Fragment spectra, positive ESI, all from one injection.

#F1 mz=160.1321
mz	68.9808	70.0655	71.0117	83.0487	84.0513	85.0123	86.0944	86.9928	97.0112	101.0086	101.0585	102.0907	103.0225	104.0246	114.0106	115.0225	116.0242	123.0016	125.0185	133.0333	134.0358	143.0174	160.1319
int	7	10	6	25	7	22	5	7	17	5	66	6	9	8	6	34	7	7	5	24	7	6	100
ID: Ion formula C8H18NO2+; adduct and structure open. RT 0.2 min.

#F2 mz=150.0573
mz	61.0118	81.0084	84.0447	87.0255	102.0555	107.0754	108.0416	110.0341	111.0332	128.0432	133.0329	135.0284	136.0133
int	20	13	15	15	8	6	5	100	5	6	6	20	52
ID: Tentative composition C5H12NO2S+. Some main peaks are unassigned, so the spectrum may be mixed. RT 0.3 min.

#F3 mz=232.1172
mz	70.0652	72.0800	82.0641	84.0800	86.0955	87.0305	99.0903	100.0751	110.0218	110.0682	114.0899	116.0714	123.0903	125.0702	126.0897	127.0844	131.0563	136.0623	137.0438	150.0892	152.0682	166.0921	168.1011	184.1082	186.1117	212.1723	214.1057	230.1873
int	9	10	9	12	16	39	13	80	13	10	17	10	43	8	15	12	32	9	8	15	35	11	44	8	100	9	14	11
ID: Likely formula C10H17NO5 ([M+H]+, ion C10H18NO5+). (p = 0.73). RT 0.3 min.
Fragment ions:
- m/z 70.0652 C4H8N+
- m/z 72.0800 C4H10N+
- m/z 82.0641 C5H8N+
- m/z 84.0800 C5H10N+
- m/z 86.0955 C5H12N+
- m/z 100.0751 C5H10NO+
- m/z 110.0218 C5H4NO2+
- m/z 114.0899 C6H12NO+
- m/z 126.0897 C7H12NO+
- m/z 137.0438 C4H9O5+ loss of C6H9N
- m/z 150.0892 C9H12NO+ loss of CH6O4
- m/z 168.1011 C9H14NO2+ loss of CH2O2 + H2O
- m/z 186.1117 C9H16NO3+ loss of CH2O2
- m/z 214.1057 C10H16NO4+ loss of H2O

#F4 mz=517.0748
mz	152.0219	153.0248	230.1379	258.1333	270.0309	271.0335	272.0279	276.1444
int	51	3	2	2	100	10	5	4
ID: Tentative composition C16H20F2N6NaO6S2+. Likely class: Nucleoside and nucleotide analogues. (p = 0.90). RT 0.5 min.

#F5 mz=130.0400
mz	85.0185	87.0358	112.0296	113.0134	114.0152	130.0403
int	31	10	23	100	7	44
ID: Likely 5-Fluorocytosine, Nc1[nH]c(=O)ncc1F (C4H4FN3O, [M+H]+). Likely class: Diazines. (p = 0.74). RT 0.6 min.
Possible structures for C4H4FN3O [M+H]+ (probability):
- 0.74 5-Fluorocytosine, Nc1[nH]c(=O)ncc1F
- 0.26 not listed
Fragment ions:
- m/z 85.0185 C3H2FN2+ loss of CH3NO
- m/z 112.0296 C4H3FN3+ loss of H2O
- m/z 113.0134 C4H2FN2O+ loss of NH3
- m/z 130.0403 C4H5FN3O+ (precursor)

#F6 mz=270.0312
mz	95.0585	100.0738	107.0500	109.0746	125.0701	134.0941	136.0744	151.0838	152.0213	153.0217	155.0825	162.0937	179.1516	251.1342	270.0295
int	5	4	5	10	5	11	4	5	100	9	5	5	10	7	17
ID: [M+Na]+ of C8H10FN3O3S; best candidate, uncertain: Emtricitabine, Nc1nc(=O)n(C2CSC(CO)O2)cc1F. (p = 0.55). RT 0.6 min.
Possible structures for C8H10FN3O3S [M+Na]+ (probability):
- 0.55 Emtricitabine, Nc1nc(=O)n(C2CSC(CO)O2)cc1F
- 0.08 Nc1nc(=O)n(C2(CO)OCCS2)cc1F
- 0.37 not listed
Fragment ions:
- m/z 107.0500 C4H8FO2+
- m/z 109.0746 C6H9N2+
- m/z 136.0744 C8H10NO+
- m/z 270.0295 C8H10FN3NaO3S+ (precursor)

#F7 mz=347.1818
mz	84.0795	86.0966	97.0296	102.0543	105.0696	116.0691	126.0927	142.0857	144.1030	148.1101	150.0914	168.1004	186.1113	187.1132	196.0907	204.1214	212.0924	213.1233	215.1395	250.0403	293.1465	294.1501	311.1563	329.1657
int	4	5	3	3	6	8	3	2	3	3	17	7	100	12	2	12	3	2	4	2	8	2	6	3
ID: Small ions: 116.0691 C5H10NO2+, 105.0696 C8H9+. RT 0.6 min.

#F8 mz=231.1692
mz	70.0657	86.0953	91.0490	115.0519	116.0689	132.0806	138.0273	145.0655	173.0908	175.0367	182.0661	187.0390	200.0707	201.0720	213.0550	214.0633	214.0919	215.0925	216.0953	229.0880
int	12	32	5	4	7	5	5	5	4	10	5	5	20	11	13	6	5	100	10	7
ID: Ion formula C11H23N2O3+; adduct and structure open. This scan alone may not settle the call. Some main peaks are unassigned, so the spectrum may be mixed. RT 0.7 min.

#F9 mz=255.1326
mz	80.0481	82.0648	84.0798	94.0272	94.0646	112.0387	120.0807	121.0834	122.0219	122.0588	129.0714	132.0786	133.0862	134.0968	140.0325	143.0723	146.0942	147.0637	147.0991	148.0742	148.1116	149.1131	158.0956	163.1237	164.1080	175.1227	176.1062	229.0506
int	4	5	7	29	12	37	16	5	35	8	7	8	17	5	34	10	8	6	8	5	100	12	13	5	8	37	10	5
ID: Tentatively pyrraline, NC(CCCCn1c(C=O)ccc1CO)C(=O)O or a related isomer (C12H18N2O4, [M+H]+). This scan alone may not settle the call. (p = 0.68). RT 0.7 min.
Possible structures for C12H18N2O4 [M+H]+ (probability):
- 0.28 pyrraline, NC(CCCCn1c(C=O)ccc1CO)C(=O)O
- 0.72 not listed
Fragment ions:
- m/z 80.0481 C5H6N+
- m/z 82.0648 C5H8N+
- m/z 84.0798 C5H10N+
- m/z 94.0272 C5H4NO+
- m/z 94.0646 C6H8N+
- m/z 112.0387 C5H6NO2+
- m/z 120.0807 C8H10N+
- m/z 122.0219 C6H4NO2+
- m/z 122.0588 C7H8NO+
- m/z 140.0325 C6H6NO3+
- m/z 147.0637 C6H11O4+
- m/z 148.0742 C9H10NO+
- m/z 148.1116 C10H14N+
- m/z 158.0956 C11H12N+ loss of CH7NO4
- m/z 176.1062 C11H14NO+ loss of CH5NO3

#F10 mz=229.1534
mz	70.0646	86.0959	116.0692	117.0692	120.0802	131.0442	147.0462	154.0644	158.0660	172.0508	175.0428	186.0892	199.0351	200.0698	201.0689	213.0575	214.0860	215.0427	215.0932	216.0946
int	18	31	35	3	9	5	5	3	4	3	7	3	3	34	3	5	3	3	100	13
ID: Ion formula C11H21N2O3+; adduct and structure open. This scan alone may not settle the call. Some main peaks are unassigned, so the spectrum may be mixed. RT 0.7 min.

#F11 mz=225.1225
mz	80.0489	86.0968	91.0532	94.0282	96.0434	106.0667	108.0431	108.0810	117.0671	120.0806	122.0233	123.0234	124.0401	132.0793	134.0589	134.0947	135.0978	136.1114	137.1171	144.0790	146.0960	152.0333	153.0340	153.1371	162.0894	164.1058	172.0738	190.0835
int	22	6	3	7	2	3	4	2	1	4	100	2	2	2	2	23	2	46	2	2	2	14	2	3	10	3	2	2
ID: Likely formula C11H16N2O3 ([M+H]+, ion C11H17N2O3+). (p = 0.81). RT 2.2 min.
Possible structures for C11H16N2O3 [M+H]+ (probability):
- 0.17 NCCCCCn1c(C=O)ccc1C(=O)O (in silico)
- 0.83 not listed
Fragment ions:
- m/z 80.0489 C5H6N+
- m/z 94.0282 C5H4NO+
- m/z 122.0233 C6H4NO2+
- m/z 134.0947 C9H12N+ loss of C2H5NO3
- m/z 136.1114 C9H14N+ loss of C2H3NO3
- m/z 152.0333 C7H6NO3+ loss of C4H11N
- m/z 162.0894 C10H12NO+ loss of CH5NO2

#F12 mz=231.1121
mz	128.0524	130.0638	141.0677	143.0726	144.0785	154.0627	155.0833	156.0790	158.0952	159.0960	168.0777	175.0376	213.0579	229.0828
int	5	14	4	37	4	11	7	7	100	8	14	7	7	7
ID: Likely Tetrahydroharman-3-carboxylic acid, CC1NC(C(=O)O)Cc2c1[nH]c1ccccc21 (C13H14N2O2, [M+H]+). This scan alone may not settle the call. (p = 0.80). RT 2.3 min.
Possible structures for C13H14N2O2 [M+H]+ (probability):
- 0.80 Tetrahydroharman-3-carboxylic acid, CC1NC(C(=O)O)Cc2c1[nH]c1ccccc21
- 0.20 not listed
Fragment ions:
- m/z 130.0638 C9H8N+ indolylmethyl (quinolinium)
- m/z 143.0726 C10H9N+•
- m/z 155.0833 C12H11+ loss of CH4N2O2
- m/z 156.0790 C11H10N+ loss of C2H5NO2
- m/z 158.0952 C11H12N+ loss of C2H3NO2

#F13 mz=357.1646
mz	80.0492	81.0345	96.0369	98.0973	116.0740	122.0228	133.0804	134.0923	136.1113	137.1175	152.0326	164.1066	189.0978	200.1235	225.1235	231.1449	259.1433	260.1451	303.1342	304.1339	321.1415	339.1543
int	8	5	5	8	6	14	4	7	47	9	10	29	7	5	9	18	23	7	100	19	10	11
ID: Tentative composition C16H25N2O7+. (p = 0.53). RT 2.4 min.
Fragment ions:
- m/z 80.0492 C5H6N+
- m/z 122.0228 C6H4NO2+
- m/z 136.1113 C9H14N+
- m/z 152.0326 C7H6NO3+
- m/z 164.1066 C10H14NO+
- m/z 259.1433 C15H19N2O2+ loss of CH6O5
- m/z 321.1415 C16H21N2O5+ loss of 2 H2O
- m/z 339.1543 C16H23N2O6+ loss of H2O

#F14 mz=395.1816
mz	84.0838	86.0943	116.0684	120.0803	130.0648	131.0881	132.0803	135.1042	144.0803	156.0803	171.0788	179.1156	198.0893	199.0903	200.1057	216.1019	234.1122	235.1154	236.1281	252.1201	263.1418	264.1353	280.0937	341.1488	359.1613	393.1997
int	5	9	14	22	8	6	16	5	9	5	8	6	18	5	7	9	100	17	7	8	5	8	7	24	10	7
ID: Likely formula C19H26N2O7 ([M+H]+, ion C19H27N2O7+). This scan alone may not settle the call. (p = 0.86). RT 2.6 min.
Fragment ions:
- m/z 120.0803 C8H10N+
- m/z 130.0648 C9H8N+
- m/z 132.0803 C9H10N+
- m/z 144.0803 C10H10N+
- m/z 156.0803 C11H10N+
- m/z 171.0788 C12H11O+
- m/z 179.1156 C10H15N2O+
- m/z 198.0893 C13H12NO+
- m/z 200.1057 C13H14NO+
- m/z 234.1122 C16H14N2+•
- m/z 252.1201 C13H18NO4+
- m/z 264.1353 C18H18NO+
- m/z 280.0937 C17H14NO3+
- m/z 341.1488 C19H21N2O4+ loss of 3 H2O

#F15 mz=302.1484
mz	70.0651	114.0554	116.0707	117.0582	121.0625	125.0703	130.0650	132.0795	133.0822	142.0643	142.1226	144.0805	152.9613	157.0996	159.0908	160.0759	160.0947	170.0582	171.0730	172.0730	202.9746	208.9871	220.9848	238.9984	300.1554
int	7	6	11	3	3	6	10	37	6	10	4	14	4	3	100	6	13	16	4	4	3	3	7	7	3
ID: [M+H]+ of C16H19N3O3; probably trp-pro, NC(Cc1c[nH]c2ccccc12)C(=O)N1CCCC1C(=O)O or a near isomer. Likely class: Carboxylic acids and derivatives. (p = 0.83). RT 2.7 min.
Possible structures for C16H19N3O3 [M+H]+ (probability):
- 0.83 trp-pro, NC(Cc1c[nH]c2ccccc12)C(=O)N1CCCC1C(=O)O
- 0.17 not listed
Fragment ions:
- m/z 70.0651 C4H8N+
- m/z 125.0703 C6H9N2O+
- m/z 130.0650 C9H8N+
- m/z 132.0795 C9H10N+
- m/z 142.0643 C10H8N+
- m/z 144.0805 C10H10N+
- m/z 159.0908 C10H11N2+
- m/z 170.0582 C11H8NO+

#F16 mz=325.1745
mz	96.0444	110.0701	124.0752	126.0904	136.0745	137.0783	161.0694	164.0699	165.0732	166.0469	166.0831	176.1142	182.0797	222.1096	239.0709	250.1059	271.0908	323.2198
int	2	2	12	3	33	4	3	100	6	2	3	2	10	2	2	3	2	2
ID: Tentative composition C16H25N2O5+. This spectrum alone may not be enough to confirm it. (p = 0.61). RT 3.1 min.
Fragment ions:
- m/z 124.0752 C7H10NO+
- m/z 136.0745 C8H10NO+
- m/z 164.0699 C9H10NO2+
- m/z 182.0797 C9H12NO3+

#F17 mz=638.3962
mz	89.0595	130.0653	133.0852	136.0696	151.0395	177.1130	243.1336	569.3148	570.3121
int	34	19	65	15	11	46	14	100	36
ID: Tentative composition C27H60NO15+. This scan alone may not settle the call. RT 3.3 min.

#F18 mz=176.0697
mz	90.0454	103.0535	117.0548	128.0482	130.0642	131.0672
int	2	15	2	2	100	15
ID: Likely Indole-3-acetic acid, O=C(O)Cc1c[nH]c2ccccc12 (C10H9NO2, [M+H]+). (p = 0.71). RT 3.3 min.
Possible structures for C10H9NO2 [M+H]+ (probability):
- 0.71 Indole-3-acetic acid, O=C(O)Cc1c[nH]c2ccccc12
- 0.29 not listed
Fragment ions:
- m/z 103.0535 C8H7+ loss of C2H3NO2
- m/z 130.0642 C9H8N+ indolylmethyl (quinolinium)

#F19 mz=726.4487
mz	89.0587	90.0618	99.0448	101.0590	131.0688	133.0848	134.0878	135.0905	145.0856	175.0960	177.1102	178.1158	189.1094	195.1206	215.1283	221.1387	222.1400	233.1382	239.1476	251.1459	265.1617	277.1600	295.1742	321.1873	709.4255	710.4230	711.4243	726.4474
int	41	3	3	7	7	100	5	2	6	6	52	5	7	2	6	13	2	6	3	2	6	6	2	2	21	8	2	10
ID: Likely formula C31H64O17 ([M+NH4]+, ion C31H68NO17+). (p = 0.79). RT 3.4 min.
Possible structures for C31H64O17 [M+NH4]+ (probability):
- 0.10 OCCOCCOCCOCCOCCOCCOCCOCC(O)COCCOCCOCCOCCOCCOCCOCCO (in silico)
- 0.90 not listed
Fragment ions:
- m/z 89.0587 C4H9O2+
- m/z 101.0590 C5H9O2+
- m/z 131.0688 C6H11O3+
- m/z 133.0848 C6H13O3+
- m/z 145.0856 C7H13O3+
- m/z 175.0960 C8H15O4+
- m/z 177.1102 C8H17O4+
- m/z 221.1387 C13H19NO2+•
- m/z 265.1617 C12H25O6+
- m/z 726.4474 C31H68NO17+ (precursor)

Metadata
Species: Homo sapiens
Instrument: maXis
Preparation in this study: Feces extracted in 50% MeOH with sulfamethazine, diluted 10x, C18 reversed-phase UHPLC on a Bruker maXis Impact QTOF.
Extract: 50% methanol
Clinical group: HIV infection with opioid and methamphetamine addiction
Method: C18 RP-UHPLC, Bruker maXis Impact
Material: feces
Treatment: no buffer
Study: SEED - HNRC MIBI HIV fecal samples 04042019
Tags: CMI, SEED, HIV, fecal, Human
